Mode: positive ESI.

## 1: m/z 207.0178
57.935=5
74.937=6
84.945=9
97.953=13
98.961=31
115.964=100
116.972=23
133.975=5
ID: Reads as inorganic or metal-containing ion. (p = 0.80). RT 14.6 min.

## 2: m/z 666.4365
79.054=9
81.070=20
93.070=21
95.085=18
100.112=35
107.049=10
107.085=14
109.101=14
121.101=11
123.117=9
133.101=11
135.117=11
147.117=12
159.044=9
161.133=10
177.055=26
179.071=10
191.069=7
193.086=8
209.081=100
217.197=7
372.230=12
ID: Best ion formula, uncertain: C40H60NO7+. Likely class: Prenol lipids. (p = 0.57). RT 14.9 min.
Peak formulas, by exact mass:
79.054: C6H7+
81.070: C6H9+
93.070: C7H9+
95.085: C7H11+
107.049: C7H7O+
107.085: C8H11+
109.101: C8H13+
121.101: C9H13+
123.117: C9H15+
133.101: C10H13+
135.117: C10H15+
147.117: C11H15+
159.044: C10H7O2+
161.133: C12H17+
177.055: C10H9O3+
193.086: C11H13O3+
209.081: C11H13O4+
372.230: C23H32O4+•

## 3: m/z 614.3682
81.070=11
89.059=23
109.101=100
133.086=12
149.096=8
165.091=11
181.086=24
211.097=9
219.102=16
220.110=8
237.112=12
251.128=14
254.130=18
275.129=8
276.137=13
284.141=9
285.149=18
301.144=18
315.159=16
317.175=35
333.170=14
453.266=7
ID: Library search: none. No confident formula. By mass alone: 165.091 C10H13O2+, 149.096 C10H13O+, 133.086 C6H13O3+, 109.101 C8H13+, 89.059 C4H9O2+, 81.070 C6H9+. Commonly read as 89.059 (polyethylene glycol unit), though other structures fit. RT 14.7 min.

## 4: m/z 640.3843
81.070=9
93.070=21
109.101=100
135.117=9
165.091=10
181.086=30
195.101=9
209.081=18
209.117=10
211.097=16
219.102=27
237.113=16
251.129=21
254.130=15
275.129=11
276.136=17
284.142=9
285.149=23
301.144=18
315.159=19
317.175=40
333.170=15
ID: Best ion formula, uncertain: C37H54NO8+. (p = 0.57). RT 14.7 min.
Peak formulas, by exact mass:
81.070: C6H9+
93.070: C7H9+
109.101: C8H13+
135.117: C10H15+
165.091: C10H13O2+
181.086: C10H13O3+
195.101: C11H15O3+
209.081: C11H13O4+
209.117: C12H17O3+
211.097: C11H15O4+
219.102: C13H15O3+
237.113: C13H17O4+
254.130: C17H18O2+•
276.136: C16H20O4+•
285.149: C18H21O3+
301.144: C18H21O4+
315.159: C19H23O4+
317.175: C19H25O4+
333.170: C19H25O5+

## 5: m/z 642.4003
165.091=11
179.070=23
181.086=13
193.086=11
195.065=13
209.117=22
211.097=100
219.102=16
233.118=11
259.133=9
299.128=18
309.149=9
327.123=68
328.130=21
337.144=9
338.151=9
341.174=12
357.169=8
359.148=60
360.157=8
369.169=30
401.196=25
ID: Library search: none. Candidate ion formulas, none certain: C37H56NO8+ 0.72. Under C37H56NO8+: fragment formulas: 401.196 C23H29O6+, 369.169 C22H25O5+, 359.148 C20H23O6+, 357.169 C21H25O5+, 341.174 C21H25O4+, 337.144 C21H21O4+, 327.123 C19H19O5+, 309.149 C20H21O3+, 299.128 C18H19O4+, 259.133 C16H19O3+, 233.118 C14H17O3+, 219.102 C13H15O3+, 211.097 C11H15O4+, 209.117 C12H17O3+, 195.065 C10H11O4+, 193.086 C11H13O3+, 181.086 C10H13O3+, 179.070 C10H11O3+, 165.091 C10H13O2+. RT 15.4 min.

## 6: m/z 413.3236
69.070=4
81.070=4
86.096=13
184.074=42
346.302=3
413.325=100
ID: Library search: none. No confident formula. By mass alone: 86.096 C5H12N+, 81.070 C6H9+, 69.070 C5H9+. RT 15.1 min.

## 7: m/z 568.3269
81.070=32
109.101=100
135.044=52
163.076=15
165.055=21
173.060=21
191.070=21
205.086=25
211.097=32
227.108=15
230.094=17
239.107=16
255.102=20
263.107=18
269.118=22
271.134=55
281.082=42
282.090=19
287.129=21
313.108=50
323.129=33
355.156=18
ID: Best ion formula, uncertain: C33H46NO7+. (p = 0.57). RT 15.3 min.
Peak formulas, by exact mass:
81.070: C6H9+
109.101: C8H13+
135.044: C8H7O2+
163.076: C10H11O2+
165.055: C9H9O3+
173.060: C11H9O2+
191.070: C11H11O3+
205.086: C12H13O3+
211.097: C11H15O4+
230.094: C14H14O3+•
255.102: C16H15O3+
263.107: C18H15O2+
271.134: C17H19O3+
282.090: C20H12NO+
323.129: C20H19O4+

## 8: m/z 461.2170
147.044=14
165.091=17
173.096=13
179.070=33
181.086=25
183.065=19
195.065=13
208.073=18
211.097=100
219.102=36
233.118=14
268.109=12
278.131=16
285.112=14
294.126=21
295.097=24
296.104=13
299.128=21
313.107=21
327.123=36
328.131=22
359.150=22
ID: C25H33O8+; most likely C25H32O8 as [M+H]+. No structure assigned. (p = 0.80). RT 15.6 min.
Peak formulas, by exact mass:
147.044: C9H7O2+
165.091: C10H13O2+
173.096: C12H13O+
179.070: C10H11O3+
181.086: C10H13O3+
183.065: C9H11O4+
195.065: C10H11O4+
208.073: C11H12O4+•
211.097: C11H15O4+
219.102: C13H15O3+
268.109: C17H16O3+•
278.131: C19H18O2+•
285.112: C17H17O4+
294.126: C19H18O3+•
296.104: C18H16O4+•
299.128: C18H19O4+
313.107: C18H17O5+
327.123: C19H19O5+
359.150: C20H23O6+

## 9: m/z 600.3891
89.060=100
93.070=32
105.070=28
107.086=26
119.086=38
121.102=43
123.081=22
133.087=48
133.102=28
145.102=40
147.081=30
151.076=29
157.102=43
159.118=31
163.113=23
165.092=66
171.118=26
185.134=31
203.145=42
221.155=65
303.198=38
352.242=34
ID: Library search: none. No confident formula. By mass alone: 93.070 C7H9+, 89.060 C4H9O2+. Commonly read as 89.060 (polyethylene glycol unit), though other structures fit. RT 14.7 min.

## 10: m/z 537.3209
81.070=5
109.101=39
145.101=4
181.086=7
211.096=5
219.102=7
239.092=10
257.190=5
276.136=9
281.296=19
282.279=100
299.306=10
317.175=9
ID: Best ion formula, uncertain: C25H49N2O8S+. The call may need more than this one scan. (p = 0.61). RT 14.8 min.
Peak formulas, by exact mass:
81.070: C6H9+
109.101: C8H13+
145.101: C11H13+
181.086: C10H13O3+
211.096: C11H15O4+
219.102: C13H15O3+
239.092: C12H15O5+
257.190: C18H25O+
281.296: C18H37N2+
282.279: C18H36NO+
299.306: C18H39N2O+
Chance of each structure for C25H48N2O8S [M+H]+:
C[N+](C)(C)CC(CC(=O)[O-])OC(=O)CCCCCCCCCCCCCCC(=O)NCCS(=O)(=O)O (in silico) (0.12)
something else (0.88)

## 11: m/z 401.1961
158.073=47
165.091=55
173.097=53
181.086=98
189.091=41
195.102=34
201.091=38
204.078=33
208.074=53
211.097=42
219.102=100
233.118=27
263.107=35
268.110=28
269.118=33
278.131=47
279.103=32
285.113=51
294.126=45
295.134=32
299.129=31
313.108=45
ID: C23H29O6+; most likely C23H28O6 as [M+H]+. No structure assigned. (p = 0.84). RT 15.1 min.
Peak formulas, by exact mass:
158.073: C11H10O+•
165.091: C10H13O2+
173.097: C12H13O+
181.086: C10H13O3+
189.091: C12H13O2+
195.102: C11H15O3+
201.091: C13H13O2+
204.078: C12H12O3+•
208.074: C11H12O4+•
211.097: C11H15O4+
219.102: C13H15O3+
268.110: C17H16O3+•
269.118: C17H17O3+

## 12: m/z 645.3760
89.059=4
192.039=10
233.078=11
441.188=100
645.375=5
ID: Best ion formula, uncertain: C38H54NaO7+. (p = 0.63). RT 15.6 min.
Peak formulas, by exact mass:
192.039: C8H9NaO4+•
233.078: C11H14NaO4+
441.188: C23H30NaO7+
645.375: C38H54NaO7+ (precursor)

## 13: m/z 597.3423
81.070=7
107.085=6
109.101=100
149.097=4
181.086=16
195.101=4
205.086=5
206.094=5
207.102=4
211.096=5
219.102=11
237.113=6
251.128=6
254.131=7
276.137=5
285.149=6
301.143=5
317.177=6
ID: Best ion formula, uncertain: C35H49O8+. (p = 0.58). RT 14.8 min.
Peak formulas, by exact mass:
81.070: C6H9+
107.085: C8H11+
109.101: C8H13+
149.097: C10H13O+
181.086: C10H13O3+
195.101: C11H15O3+
205.086: C12H13O3+
207.102: C12H15O3+
211.096: C11H15O4+
219.102: C13H15O3+
237.113: C13H17O4+
251.128: C14H19O4+
301.143: C18H21O4+

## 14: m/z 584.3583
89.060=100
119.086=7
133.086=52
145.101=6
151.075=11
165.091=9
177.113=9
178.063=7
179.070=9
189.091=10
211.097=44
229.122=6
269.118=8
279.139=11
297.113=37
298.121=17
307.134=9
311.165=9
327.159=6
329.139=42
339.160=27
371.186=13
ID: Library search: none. No confident formula. By mass alone: 165.091 C10H13O2+, 151.075 C9H11O2+, 145.101 C11H13+, 133.086 C6H13O3+, 119.086 C9H11+, 89.060 C4H9O2+. Commonly read as 133.086 (polyethylene glycol unit), 89.060 (polyethylene glycol unit), though other structures fit. RT 15.2 min.

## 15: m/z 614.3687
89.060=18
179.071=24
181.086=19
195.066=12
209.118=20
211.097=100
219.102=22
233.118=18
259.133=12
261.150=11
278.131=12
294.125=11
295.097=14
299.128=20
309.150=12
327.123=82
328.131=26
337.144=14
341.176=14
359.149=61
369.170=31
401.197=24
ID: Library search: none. No confident formula. By mass alone: 89.060 C4H9O2+. Commonly read as 89.060 (polyethylene glycol unit), though other structures fit. RT 15.1 min.

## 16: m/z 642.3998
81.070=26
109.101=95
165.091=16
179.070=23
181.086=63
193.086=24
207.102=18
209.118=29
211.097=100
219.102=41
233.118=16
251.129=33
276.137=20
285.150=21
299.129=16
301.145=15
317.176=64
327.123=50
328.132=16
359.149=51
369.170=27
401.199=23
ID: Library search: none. No confident formula. By mass alone: 165.091 C10H13O2+, 109.101 C8H13+, 81.070 C6H9+. RT 14.8 min.

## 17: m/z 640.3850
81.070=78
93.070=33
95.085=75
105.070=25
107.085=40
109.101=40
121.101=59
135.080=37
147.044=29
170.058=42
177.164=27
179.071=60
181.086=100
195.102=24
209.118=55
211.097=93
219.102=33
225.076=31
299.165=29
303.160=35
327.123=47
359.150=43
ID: Best ion formula, uncertain: C37H54NO8+. Likely class: Macrolides and analogues. (p = 0.86). RT 15.6 min.
Peak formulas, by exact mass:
81.070: C6H9+
93.070: C7H9+
95.085: C7H11+
105.070: C8H9+
107.085: C8H11+
109.101: C8H13+
121.101: C9H13+
135.080: C9H11O+
147.044: C9H7O2+
170.058: C8H10O4+•
177.164: C13H21+
179.071: C10H11O3+
181.086: C10H13O3+
195.102: C11H15O3+
209.118: C12H17O3+
211.097: C11H15O4+
219.102: C13H15O3+
225.076: C11H13O5+
303.160: C18H23O4+
327.123: C19H19O5+
Chance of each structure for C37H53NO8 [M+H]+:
Moxidectin, CON=C1CC2(CC3CC(CC=C(C)CC(C)C=CC=C4COC5C(O)C(C)=CC(C(=O)O3)C45O)O2)OC(C(C)=CC(C)C)C1C (0.30)
CONC1=C(C)C(C(C)=CC(C)C)OC2(C1)CC1CC(CC=C(C)CC(C)C=CC=C3COC4C(O)C(C)=CC(C(=O)O1)C34O)O2 (0.07)
CC1=CCC2CC(CC3(CC(=NO)C(C)C(C(C)=CC(C)C)O3)O2)OC(=O)C2C=C(C)C(O)C3(C)OCC(=CC=CC(C)C1)C23O (0.04)
CON=C1CC2C3CC(CC=C(C)CC(C)C=CC=C4COC5C(O)C(C)=CC(C(=O)O3)C45O)OC2OC(C(C)=CC(C)C)C1C (0.04)
CC1=CCC2CC(CC3(CC(=NCO)C(C)C(C(C)=CC(C)C)O3)O2)OC(=O)C2C=C(C)C(O)C3OCC(=CC=CC(C)C1)C23O (0.03)
something else (0.52)

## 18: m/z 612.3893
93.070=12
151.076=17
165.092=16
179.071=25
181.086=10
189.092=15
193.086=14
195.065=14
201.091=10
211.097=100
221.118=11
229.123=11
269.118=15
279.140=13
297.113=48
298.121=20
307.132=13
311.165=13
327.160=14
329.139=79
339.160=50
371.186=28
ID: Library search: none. No confident formula. By mass alone: 151.076 C9H11O2+, 93.070 C7H9+. RT 15.5 min.

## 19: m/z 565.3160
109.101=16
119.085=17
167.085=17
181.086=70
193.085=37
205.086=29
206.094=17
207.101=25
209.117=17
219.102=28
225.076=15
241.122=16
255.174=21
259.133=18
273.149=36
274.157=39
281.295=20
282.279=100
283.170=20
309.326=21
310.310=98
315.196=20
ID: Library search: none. No confident formula. By mass alone: 119.085 C9H11+, 109.101 C8H13+. RT 15.2 min.

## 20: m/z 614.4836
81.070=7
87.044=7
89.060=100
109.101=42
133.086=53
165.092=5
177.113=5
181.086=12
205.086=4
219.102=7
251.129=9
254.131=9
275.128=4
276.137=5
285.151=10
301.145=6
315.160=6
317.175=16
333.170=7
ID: Best ion formula, uncertain: C31H68NO10+. (p = 0.58). RT 14.8 min.
Peak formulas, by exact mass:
81.070: C6H9+
87.044: C4H7O2+
89.060: C4H9O2+
109.101: C8H13+
133.086: C6H13O3+
177.113: C8H17O4+
181.086: C10H13O3+
205.086: C12H13O3+
219.102: C13H15O3+
251.129: C14H19O4+
Chance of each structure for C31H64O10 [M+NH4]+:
CCCCCCCCCCCCCOCCOCCOCCOCCOCCOCCOCCOCCOCCO (0.20)
something else (0.80)

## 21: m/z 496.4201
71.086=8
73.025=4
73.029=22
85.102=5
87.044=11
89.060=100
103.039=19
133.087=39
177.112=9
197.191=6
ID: Tentatively 3,6,9,12,15,18-Hexaoxadotriacontan-1-ol, CCCCCCCCCCCCCCOCCOCCOCCOCCOCCOCCO or a related isomer (C26H54O7, [M+NH4]+). Likely class: Organooxygen compounds. (p = 0.51). RT 14.7 min.
Peak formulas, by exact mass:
71.086: C5H11+
73.029: C3H5O2+
85.102: C6H13+
87.044: C4H7O2+
103.039: C4H7O3+
Chance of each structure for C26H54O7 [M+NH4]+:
3,6,9,12,15,18-Hexaoxadotriacontan-1-ol, CCCCCCCCCCCCCCOCCOCCOCCOCCOCCOCCO (0.27)
something else (0.73)

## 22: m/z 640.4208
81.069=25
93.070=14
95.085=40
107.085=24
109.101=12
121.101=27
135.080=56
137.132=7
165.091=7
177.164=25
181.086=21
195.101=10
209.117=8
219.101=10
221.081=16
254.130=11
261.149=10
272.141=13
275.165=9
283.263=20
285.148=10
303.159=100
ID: Best ion formula, uncertain: C38H58NO7+. (p = 0.59). RT 15.5 min.
Peak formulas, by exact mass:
81.069: C6H9+
93.070: C7H9+
95.085: C7H11+
107.085: C8H11+
109.101: C8H13+
121.101: C9H13+
135.080: C9H11O+
137.132: C10H17+
165.091: C10H13O2+
177.164: C13H21+
181.086: C10H13O3+
195.101: C11H15O3+
209.117: C12H17O3+
219.101: C13H15O3+
221.081: C12H13O4+
254.130: C17H18O2+•
261.149: C16H21O3+
272.141: C17H20O3+•
275.165: C17H23O3+
283.263: C18H35O2+
285.148: C18H21O3+
303.159: C18H23O4+

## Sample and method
Source: Piper
Mass spectrometer: Orbitrap ID-X
Preparation in this study: Leaf tissue extracted with ethanol/water (75:25); LC-HRMS on Orbitrap ID-X, dd-MS2 acquisition, 1 uL injection.
Method: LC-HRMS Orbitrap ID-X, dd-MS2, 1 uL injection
Extract: ethanol/water 75:25
Material: leaf
Project: Piper Plants LC-HRMS Screening
